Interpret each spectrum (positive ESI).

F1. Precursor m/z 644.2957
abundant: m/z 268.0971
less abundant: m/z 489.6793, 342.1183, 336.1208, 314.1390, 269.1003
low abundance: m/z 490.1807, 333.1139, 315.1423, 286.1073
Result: [2M+NH4]+ of C18H19NO4, probably Coumarin 314, CCOC(=O)c1cc2cc3c4c(c2oc1=O)CCCN4CCC3. Likely class: Coumarins and derivatives. Another ion of the same compound would help confirm this. tR 4.5 min.
Annotated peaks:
  m/z 268.0971 C16H14NO3+
  m/z 286.1073 C16H16NO4+
  m/z 314.1390 C18H20NO4+
  m/z 342.1183 C15H20NO8+

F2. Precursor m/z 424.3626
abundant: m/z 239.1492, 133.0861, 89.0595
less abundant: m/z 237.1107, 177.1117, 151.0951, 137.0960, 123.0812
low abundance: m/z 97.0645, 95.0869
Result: [M+NH4]+ of C22H46O6; probably Laureth-5, CCCCCCCCCCCCOCCOCCOCCOCCOCCO or a near isomer. Likely class: Organooxygen compounds. tR 5.6 min.
Annotated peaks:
  m/z 97.0645 C6H9O+
  m/z 137.0960 C9H13O+
  m/z 151.0951 C6H15O4+
  m/z 239.1492 C10H23O6+
Chance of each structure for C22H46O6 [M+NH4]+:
  Laureth-5, CCCCCCCCCCCCOCCOCCOCCOCCOCCO 45%
  CCCCCCCCCCC(C)OCCOCCOCCOCCOCCO 17%
  CCCCCCCCCC(CC)OCCOCCOCCOCCOCCO 9%
  CCCCCCCC(CCCC)OCCOCCOCCOCCOCCO 4%
  something else 25%

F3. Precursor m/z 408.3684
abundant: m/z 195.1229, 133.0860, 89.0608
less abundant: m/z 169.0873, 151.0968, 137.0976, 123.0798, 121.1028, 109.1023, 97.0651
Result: Unknown. tR 6.1 min.

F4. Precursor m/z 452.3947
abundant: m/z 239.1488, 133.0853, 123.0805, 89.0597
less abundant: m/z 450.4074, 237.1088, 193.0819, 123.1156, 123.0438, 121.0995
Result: Ion formula probably C24H54NO6+. tR 6.1 min.
Annotated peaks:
  m/z 123.1156 C9H15+
  m/z 239.1488 C10H23O6+
Chance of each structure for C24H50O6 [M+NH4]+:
  CCCCCCCCCCCCCCOCCOCCOCCOCCOCCO 27%
  something else 73%

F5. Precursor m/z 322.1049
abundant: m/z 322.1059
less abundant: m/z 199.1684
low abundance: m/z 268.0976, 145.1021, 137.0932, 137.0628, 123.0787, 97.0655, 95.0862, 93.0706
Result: The ion is C17H17NNaO4+. Another ion of the same compound would help confirm this. tR 4.2 min.

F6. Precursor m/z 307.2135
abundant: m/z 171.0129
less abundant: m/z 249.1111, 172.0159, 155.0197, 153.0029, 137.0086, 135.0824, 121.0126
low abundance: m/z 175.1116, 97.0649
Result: Not annotated. tR 5.1 min.

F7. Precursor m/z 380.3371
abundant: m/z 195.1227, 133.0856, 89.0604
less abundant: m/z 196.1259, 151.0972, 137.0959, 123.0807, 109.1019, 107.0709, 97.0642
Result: [M+NH4]+ of C20H42O5; probably 3,6,9,12-Tetraoxatetracosan-1-ol, CCCCCCCCCCCCOCCOCCOCCOCCO or a near isomer. tR 5.6 min.
Annotated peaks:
  m/z 97.0642 C6H9O+
  m/z 107.0709 C4H11O3+
  m/z 109.1019 C8H13+
  m/z 137.0959 C9H13O+
  m/z 151.0972 C6H15O4+
  m/z 195.1227 C8H19O5+
Chance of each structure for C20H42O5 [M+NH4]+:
  3,6,9,12-Tetraoxatetracosan-1-ol, CCCCCCCCCCCCOCCOCCOCCOCCO 79%
  something else 21%

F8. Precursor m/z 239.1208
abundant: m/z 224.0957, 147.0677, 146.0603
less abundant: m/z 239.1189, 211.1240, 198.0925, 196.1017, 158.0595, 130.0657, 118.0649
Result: Tentative formulas, best first: C12H19N2OS+, score 0.62. The first would be C12H18N2OS as [M+H]+. Under C12H19N2OS+: assigned ions: 146.0603 C9H8NO+, 130.0657 C9H8N+, 118.0649 C8H8N+. tR 7.8 min.

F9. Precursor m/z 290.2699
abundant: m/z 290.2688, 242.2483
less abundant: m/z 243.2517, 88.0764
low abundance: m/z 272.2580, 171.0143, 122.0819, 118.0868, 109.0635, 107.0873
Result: Ion formula probably C16H36NO3+. tR 4.1 min.
Annotated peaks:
  m/z 88.0764 C4H10NO+
  m/z 118.0868 C5H12NO2+
  m/z 242.2483 C15H32NO+ (loss of CH4O2)
  m/z 272.2580 C16H34NO2+ (loss of H2O)
  m/z 290.2688 C16H36NO3+ (precursor)
Chance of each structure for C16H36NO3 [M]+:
  dodecyl-hydroxy-bis(2-hydroxyethyl)azanium, CCCCCCCCCCCC[N+](O)(CCO)CCO 43%
  something else 57%

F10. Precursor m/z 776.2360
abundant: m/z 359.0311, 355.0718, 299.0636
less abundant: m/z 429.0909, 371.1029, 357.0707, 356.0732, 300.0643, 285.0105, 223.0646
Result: Likely siloxane background ion. tR 7.3 min.

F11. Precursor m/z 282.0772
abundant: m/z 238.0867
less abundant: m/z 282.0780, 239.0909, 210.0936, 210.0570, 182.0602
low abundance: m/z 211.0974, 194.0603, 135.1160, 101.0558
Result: Neutral losses: CO2 to 238.0867. Small ions: 135.1160 C10H15+. Tentative formulas, best first: C13H13FNO5+, score 0.11; C11H17NNaO4S+, score 0.09. tR 0.5 min.

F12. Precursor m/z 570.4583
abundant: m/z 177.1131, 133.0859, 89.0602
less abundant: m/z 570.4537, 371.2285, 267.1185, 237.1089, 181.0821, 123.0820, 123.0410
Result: Small ions: 89.0602 C4H9O2+. Possible markers: 89.0602 (polyethylene glycol unit). tR 5.8 min.

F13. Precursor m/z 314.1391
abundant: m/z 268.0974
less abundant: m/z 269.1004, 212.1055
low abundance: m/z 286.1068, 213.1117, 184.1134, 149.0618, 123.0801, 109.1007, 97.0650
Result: [M+H]+ of C18H19NO4, probably Coumarin 314, CCOC(=O)c1cc2cc3c4c(c2oc1=O)CCCN4CCC3. Likely class: Coumarins and derivatives. tR 4.5 min.
Annotated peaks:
  m/z 109.1007 C8H13+
  m/z 212.1055 C14H14NO+
  m/z 268.0974 C16H14NO3+ (loss of C2H6O)
  m/z 286.1068 C16H16NO4+ (loss of C2H4)
Chance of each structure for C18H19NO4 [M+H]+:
  Coumarin 314, CCOC(=O)c1cc2cc3c4c(c2oc1=O)CCCN4CCC3 87%
  something else 13%

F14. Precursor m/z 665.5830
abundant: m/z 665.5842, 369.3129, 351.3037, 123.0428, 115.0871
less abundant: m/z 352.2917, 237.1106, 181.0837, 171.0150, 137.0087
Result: Ion formula probably C40H77N2O5+. Likely class: Carboxylic acids and derivatives. tR 6.7 min.
Annotated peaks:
  m/z 115.0871 C5H11N2O+
  m/z 171.0150 C6H5NO5+•
  m/z 351.3037 C26H39+
  m/z 369.3129 C21H41N2O3+
  m/z 665.5842 C40H77N2O5+ (precursor)
Chance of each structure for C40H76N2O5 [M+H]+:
  CCCCCCCCCCCCCC(CC(=O)NC(CCCN)C(=O)O)OC(=O)CCCCCCCCCC1CC1CCCCCC 9%
  CCCCCCCCCC=CCCCCCCCC(=O)OC(CCCCCCCC)CCCCCCC(=O)NC(CCCN)C(=O)O 6%
  CCCCCCC1CC1CCCCCCCCCC(=O)OCCCCCCCCCCCCCCCC(=O)NC(CCCN)C(=O)O 3%
  something else 82%

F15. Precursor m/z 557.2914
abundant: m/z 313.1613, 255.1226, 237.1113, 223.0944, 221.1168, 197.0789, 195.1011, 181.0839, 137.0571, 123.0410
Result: No confident match or formula. tR 8.6 min.

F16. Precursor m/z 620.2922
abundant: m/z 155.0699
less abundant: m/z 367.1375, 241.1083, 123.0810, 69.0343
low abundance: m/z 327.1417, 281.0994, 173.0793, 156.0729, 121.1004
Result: Ion formula probably C28H46NO14+. tR 4.9 min.
Annotated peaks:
  m/z 69.0343 C4H5O+
  m/z 121.1004 C9H13+
  m/z 155.0699 C8H11O3+
  m/z 173.0793 C8H13O4+
  m/z 241.1083 C12H17O5+
  m/z 281.0994 C14H17O6+
  m/z 327.1417 C16H23O7+
  m/z 367.1375 C18H23O8+

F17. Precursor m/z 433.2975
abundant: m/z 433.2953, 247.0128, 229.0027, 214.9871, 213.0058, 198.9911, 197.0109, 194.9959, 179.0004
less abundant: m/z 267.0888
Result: No confident match or formula. tR 6.7 min.

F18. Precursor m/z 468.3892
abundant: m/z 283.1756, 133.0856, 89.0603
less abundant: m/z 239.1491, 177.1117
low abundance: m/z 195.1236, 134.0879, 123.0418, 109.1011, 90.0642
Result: Likely formula C24H50O7 ([M+NH4]+, ion C24H54NO7+). Likely class: Organooxygen compounds. tR 5.5 min.
Annotated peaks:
  m/z 109.1011 C8H13+
  m/z 195.1236 C8H19O5+
  m/z 239.1491 C10H23O6+
  m/z 283.1756 C12H27O7+
Chance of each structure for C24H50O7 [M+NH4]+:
  Hexaethylene glycol monododecyl ether, CCCCCCCCCCCCOCCOCCOCCOCCOCCOCCO 38%
  CCCCCCCCCCC(C)OCCOCCOCCOCCOCCOCCO (in silico) 5%
  something else 57%

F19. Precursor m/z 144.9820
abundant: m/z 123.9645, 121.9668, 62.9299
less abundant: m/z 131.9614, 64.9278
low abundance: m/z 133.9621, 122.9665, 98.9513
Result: Likely inorganic or metal-containing ion. tR 8.4 min.

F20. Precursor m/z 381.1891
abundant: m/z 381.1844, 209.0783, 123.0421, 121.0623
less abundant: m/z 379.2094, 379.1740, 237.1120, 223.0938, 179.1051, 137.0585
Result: Tentative formulas, best first: C18H30NaO7+, score 0.12. tR 8.9 min.

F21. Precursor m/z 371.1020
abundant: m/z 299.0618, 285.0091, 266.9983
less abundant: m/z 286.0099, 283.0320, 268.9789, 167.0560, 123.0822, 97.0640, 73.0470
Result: Likely siloxane background ion. tR 6.2 min.

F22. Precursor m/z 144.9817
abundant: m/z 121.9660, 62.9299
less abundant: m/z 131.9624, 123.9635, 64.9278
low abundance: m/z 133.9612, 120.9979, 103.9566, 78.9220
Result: Likely inorganic or metal-containing ion. tR 9.2 min.

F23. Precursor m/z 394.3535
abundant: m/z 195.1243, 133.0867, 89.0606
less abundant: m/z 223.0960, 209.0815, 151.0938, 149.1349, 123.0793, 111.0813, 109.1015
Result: Small ions: 111.0813 C7H11O+, 109.1015 C8H13+, 89.0606 C4H9O2+. Possible markers: 89.0606 (polyethylene glycol unit). tR 5.8 min.

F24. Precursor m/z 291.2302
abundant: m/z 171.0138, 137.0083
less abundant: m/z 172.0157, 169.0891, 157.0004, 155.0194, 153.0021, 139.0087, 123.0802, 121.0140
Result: Unassigned. tR 5.3 min.

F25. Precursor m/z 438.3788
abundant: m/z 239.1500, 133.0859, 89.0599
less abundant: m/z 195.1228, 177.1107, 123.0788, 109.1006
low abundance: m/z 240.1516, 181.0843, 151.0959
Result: Likely formula C23H48O6 ([M+NH4]+, ion C23H52NO6+). Likely class: Organooxygen compounds. tR 5.8 min.
Annotated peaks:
  m/z 109.1006 C8H13+
  m/z 151.0959 C6H15O4+
  m/z 195.1228 C8H19O5+
  m/z 239.1500 C10H23O6+
Chance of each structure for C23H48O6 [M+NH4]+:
  2-[2-[2-[2-(2-tridecoxyethoxy)ethoxy]ethoxy]ethoxy]ethanol, CCCCCCCCCCCCCOCCOCCOCCOCCOCCO 13%
  CCCCCCCCCCCC(C)OCCOCCOCCOCCOCCO (in silico) 8%
  CCCCCCCC(CCCCC)OCCOCCOCCOCCOCCO 3%
  something else 76%

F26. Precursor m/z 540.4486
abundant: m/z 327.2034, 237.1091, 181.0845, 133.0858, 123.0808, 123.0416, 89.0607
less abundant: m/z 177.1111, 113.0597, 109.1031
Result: Small ions: 89.0607 C4H9O2+. Possible markers: 89.0607 (polyethylene glycol unit). tR 6.0 min.

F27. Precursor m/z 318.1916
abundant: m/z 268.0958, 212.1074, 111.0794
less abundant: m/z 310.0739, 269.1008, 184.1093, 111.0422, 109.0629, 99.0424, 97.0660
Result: No annotation. tR 4.2 min.

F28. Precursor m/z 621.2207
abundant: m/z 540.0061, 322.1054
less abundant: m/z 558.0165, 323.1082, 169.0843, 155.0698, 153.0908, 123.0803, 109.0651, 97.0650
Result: Ion formula probably C34H34N2NaO8+. This scan alone may not settle the call. tR 4.2 min.
Annotated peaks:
  m/z 97.0650 C6H9O+
  m/z 109.0651 C7H9O+
  m/z 153.0908 C9H13O2+
  m/z 155.0698 C8H11O3+

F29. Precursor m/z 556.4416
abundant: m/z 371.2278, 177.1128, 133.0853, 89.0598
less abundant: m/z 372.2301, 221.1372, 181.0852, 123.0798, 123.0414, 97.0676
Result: Likely formula C28H58O9 ([M+NH4]+, ion C28H62NO9+). tR 5.5 min.
Annotated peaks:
  m/z 89.0598 C4H9O2+
  m/z 133.0853 C6H13O3+
  m/z 177.1128 C8H17O4+
  m/z 221.1372 C10H21O5+
  m/z 371.2278 C16H35O9+
Chance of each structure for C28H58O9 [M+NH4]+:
  Octaethylene glycol monododecyl ether, CCCCCCCCCCCCOCCOCCOCCOCCOCCOCCOCCOCCO 47%
  something else 53%

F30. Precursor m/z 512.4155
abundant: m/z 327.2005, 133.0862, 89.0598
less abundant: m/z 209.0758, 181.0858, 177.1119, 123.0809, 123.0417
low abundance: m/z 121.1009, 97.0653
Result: Likely formula C26H54O8 ([M+NH4]+, ion C26H58NO8+). Likely class: Organooxygen compounds. tR 5.5 min.
Annotated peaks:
  m/z 89.0598 C4H9O2+
  m/z 97.0653 C6H9O+
  m/z 121.1009 C9H13+
  m/z 133.0862 C6H13O3+
  m/z 177.1119 C8H17O4+
  m/z 327.2005 C14H31O8+
Chance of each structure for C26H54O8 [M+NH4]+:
  Dodecylheptaglycol, CCCCCCCCCCCCOCCOCCOCCOCCOCCOCCOCCO 38%
  something else 62%

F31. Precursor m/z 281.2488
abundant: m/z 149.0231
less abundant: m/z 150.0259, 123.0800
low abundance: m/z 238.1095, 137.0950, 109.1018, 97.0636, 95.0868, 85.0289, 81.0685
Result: Small ions: 109.1018 C8H13+, 85.0289 C4H5O2+. tR 5.3 min.

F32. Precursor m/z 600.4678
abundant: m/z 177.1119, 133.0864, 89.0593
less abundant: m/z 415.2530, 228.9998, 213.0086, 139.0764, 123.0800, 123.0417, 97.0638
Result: [M+NH4]+ of C30H62O10; a weak lead is Polidocanol, CCCCCCCCCCCCOCCOCCOCCOCCOCCOCCOCCOCCOCCO or something close to it. Likely class: Organooxygen compounds. tR 5.5 min.
Annotated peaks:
  m/z 89.0593 C4H9O2+
  m/z 97.0638 C6H9O+
  m/z 133.0864 C6H13O3+
  m/z 177.1119 C8H17O4+
  m/z 415.2530 C18H39O10+
Chance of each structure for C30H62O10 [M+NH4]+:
  Polidocanol, CCCCCCCCCCCCOCCOCCOCCOCCOCCOCCOCCOCCOCCO 68%
  CCCCCCCCCCCCOOCCOCCOCCOCCOCCOCCOCCOCCOCC 4%
  CCCCCCCCCCCCC(O)COCCOCCOCCOCCOCCOCCOCCOCCO 3%
  something else 25%

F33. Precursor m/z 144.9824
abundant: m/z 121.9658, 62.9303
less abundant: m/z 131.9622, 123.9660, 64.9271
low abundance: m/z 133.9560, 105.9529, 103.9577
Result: Likely inorganic or metal-containing ion. tR 7.7 min.

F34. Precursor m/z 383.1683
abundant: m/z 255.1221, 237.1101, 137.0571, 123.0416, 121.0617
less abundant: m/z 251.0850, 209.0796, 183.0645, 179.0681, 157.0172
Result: Likely formula C17H28O8 ([M+Na]+, ion C17H28NaO8+). This scan alone may not settle the call. tR 8.0 min.
Annotated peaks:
  m/z 183.0645 C9H11O4+

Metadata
Acquired on: impact HD
Preparation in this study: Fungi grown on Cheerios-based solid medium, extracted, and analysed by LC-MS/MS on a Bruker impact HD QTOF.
Run type: pooled QC
Study: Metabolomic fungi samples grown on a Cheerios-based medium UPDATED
Keywords: Metabolomic, fungi, Microbes, Cheerios
